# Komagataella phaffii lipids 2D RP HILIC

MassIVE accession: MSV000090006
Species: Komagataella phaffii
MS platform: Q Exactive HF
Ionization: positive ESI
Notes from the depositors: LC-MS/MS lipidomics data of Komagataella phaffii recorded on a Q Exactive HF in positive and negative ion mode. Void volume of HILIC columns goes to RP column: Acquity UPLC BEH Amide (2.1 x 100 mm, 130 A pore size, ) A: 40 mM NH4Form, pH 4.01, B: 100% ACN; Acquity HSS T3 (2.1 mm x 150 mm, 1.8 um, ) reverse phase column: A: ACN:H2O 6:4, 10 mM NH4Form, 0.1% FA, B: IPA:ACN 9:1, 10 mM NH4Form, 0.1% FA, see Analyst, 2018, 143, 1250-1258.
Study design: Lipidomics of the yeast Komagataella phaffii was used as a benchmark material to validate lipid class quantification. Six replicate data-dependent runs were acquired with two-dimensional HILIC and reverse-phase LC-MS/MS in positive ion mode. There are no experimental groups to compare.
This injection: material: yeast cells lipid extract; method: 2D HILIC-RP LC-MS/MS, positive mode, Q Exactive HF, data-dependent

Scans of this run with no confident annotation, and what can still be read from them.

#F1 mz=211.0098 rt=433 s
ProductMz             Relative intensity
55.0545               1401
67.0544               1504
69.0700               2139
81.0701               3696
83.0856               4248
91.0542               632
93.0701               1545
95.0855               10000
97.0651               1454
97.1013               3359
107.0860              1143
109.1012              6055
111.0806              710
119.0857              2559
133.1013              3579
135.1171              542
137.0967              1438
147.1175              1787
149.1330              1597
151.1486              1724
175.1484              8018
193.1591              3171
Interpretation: Formula: undetermined. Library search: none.

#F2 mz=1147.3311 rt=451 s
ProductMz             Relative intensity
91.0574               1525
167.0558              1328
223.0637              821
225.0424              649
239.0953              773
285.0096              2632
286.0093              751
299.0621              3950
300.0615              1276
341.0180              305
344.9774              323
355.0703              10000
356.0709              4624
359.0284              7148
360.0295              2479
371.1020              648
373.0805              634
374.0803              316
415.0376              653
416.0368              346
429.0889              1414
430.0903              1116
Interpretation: Reads as siloxane background ion. Confidence 0.95.

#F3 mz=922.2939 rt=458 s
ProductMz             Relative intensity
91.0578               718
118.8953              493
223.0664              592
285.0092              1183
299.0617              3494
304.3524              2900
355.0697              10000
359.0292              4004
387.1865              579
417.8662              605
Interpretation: Reads as siloxane background ion. Confidence 0.95.

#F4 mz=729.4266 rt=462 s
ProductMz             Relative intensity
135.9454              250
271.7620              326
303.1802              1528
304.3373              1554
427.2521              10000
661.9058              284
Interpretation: Tentative formulas, best first: C34H65O16+ (score 0.11, explains 61%). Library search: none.

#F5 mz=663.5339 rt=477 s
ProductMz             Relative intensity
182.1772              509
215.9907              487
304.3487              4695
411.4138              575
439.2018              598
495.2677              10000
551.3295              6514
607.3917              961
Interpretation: Tentative composition C39H76KO5+. This ion alone may not settle the call. Some main peaks are unassigned, so the spectrum may be mixed.

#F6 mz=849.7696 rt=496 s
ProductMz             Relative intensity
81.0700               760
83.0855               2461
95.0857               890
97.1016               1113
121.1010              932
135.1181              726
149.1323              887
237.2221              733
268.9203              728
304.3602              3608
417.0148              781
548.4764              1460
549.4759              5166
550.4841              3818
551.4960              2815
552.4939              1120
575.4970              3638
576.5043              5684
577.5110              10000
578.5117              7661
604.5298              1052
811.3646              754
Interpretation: Tentative composition C53H102NO6+. The selected precursor is its M+1 isotope peak.

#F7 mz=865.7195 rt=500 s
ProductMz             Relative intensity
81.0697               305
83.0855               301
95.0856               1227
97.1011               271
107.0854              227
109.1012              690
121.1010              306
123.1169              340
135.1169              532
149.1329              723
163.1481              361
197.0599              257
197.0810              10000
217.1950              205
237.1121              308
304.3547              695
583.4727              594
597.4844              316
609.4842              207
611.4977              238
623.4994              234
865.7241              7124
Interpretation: Tentative composition C56H95O6+.

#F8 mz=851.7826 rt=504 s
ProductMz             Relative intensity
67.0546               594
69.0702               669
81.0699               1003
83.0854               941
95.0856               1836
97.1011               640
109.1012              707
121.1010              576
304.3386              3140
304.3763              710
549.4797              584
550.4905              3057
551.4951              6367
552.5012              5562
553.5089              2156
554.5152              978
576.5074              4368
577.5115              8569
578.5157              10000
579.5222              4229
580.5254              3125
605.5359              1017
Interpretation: By mass alone: 121.1010 C9H13+, 109.1012 C8H13+, 97.1011 C7H13+, 95.0856 C7H11+, 83.0854 C6H11+, 81.0699 C6H9+, 69.0702 C5H9+, 67.0546 C5H7+. Formula: undetermined. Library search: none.
